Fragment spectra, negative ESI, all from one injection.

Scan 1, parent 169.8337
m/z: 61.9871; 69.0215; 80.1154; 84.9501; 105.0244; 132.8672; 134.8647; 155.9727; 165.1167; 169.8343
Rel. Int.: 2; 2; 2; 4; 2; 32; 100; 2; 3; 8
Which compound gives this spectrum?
Reads as inorganic or metal-containing ion. It comes off at 9.4 min. CE 30.

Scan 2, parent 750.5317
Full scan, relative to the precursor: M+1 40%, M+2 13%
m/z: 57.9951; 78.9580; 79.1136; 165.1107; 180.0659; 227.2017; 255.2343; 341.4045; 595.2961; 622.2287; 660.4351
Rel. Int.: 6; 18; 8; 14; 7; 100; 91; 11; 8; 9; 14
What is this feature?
C39H77NO10P-; most likely C38H76NO8P as [M+HCOO]-. No structure assigned. Class: Glycerophospholipids. This scan alone may not settle the call. It comes off at 9.5 min. CE 30.

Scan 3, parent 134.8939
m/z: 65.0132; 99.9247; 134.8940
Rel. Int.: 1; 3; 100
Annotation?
Reads as inorganic or metal-containing ion. This scan alone may not settle the call. It comes off at 9.5 min. CE 30.

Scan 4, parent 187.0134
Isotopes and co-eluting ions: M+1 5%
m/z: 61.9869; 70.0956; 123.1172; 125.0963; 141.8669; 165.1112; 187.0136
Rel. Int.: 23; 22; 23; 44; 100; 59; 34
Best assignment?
Reads as inorganic or metal-containing ion. It comes off at 9.5 min. CE 30.

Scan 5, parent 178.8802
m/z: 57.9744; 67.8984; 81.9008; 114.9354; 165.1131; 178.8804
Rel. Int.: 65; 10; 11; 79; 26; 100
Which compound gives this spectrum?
Reads as inorganic or metal-containing ion. The spectrum may be mixed. It comes off at 9.5 min. CE 30.

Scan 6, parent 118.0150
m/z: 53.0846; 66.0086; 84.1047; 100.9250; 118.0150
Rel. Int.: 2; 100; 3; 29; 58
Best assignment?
Composition C3H4NO4-; not identified further. This scan alone may not settle the call. The spectrum may be mixed. It comes off at 9.5 min. CE 30.

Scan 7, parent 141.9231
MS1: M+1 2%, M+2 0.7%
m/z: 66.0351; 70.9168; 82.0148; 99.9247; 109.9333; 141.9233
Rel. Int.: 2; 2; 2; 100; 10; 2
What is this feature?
Reads as inorganic or metal-containing ion. It comes off at 9.5 min. CE 30.

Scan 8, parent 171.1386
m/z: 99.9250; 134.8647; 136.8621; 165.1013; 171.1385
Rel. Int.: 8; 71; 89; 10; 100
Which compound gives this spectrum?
Best ion formula, uncertain: C10H19O2-. This scan alone may not settle the call. Some main peaks are unassigned, so the spectrum may be mixed. The spectrum may be mixed. It comes off at 9.5 min. CE 30.

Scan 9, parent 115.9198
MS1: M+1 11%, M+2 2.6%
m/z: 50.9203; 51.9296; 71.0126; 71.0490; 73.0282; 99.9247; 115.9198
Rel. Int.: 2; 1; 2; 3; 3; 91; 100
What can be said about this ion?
Reads as inorganic or metal-containing ion. This scan alone may not settle the call. It comes off at 9.5 min. CE 30.

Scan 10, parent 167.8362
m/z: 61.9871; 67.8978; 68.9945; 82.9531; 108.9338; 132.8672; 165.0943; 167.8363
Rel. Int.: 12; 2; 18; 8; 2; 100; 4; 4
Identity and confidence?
Reads as inorganic or metal-containing ion. It comes off at 9.5 min. CE 30.

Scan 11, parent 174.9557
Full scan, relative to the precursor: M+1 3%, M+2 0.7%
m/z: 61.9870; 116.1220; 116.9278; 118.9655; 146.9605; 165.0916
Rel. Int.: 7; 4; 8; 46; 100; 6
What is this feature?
Reads as inorganic or metal-containing ion. It comes off at 9.5 min. CE 30.

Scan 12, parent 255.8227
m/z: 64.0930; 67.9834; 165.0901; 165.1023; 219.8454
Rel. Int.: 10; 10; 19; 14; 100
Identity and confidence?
Reads as inorganic or metal-containing ion. This scan alone may not settle the call. It comes off at 9.5 min. CE 30.

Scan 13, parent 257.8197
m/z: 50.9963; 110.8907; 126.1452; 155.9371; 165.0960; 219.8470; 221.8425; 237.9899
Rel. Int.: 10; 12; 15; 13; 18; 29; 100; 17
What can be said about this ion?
Reads as inorganic or metal-containing ion. This scan alone may not settle the call. It comes off at 9.5 min. CE 30.

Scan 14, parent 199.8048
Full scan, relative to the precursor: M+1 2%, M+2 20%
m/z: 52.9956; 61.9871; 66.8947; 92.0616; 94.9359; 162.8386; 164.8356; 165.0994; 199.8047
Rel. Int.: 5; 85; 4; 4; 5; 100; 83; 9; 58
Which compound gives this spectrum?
Reads as inorganic or metal-containing ion. This scan alone may not settle the call. It comes off at 9.5 min. CE 30.

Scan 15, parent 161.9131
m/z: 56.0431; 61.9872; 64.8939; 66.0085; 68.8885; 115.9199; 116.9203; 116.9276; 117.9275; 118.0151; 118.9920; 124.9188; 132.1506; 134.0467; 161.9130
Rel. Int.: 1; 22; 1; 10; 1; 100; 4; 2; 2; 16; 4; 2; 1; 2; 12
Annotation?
Reads as inorganic or metal-containing ion. It comes off at 9.5 min. CE 30.

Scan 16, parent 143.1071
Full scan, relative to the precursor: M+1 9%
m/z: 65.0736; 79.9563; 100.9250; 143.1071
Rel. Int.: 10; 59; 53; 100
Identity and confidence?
Reads as inorganic or metal-containing ion. This scan alone may not settle the call. It comes off at 9.5 min. CE 30.

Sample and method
Organism or sample type: Homo sapiens
Acquired on: Thermo Q Exactive Orbitrap
Preparation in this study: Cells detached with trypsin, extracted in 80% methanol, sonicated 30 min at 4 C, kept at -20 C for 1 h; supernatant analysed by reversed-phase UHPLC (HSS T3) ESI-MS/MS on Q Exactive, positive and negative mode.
Strain: 5637 bladder cancer cell line
Method: negative mode, reversed phase
Time: 24 h
Material: cultured cells
This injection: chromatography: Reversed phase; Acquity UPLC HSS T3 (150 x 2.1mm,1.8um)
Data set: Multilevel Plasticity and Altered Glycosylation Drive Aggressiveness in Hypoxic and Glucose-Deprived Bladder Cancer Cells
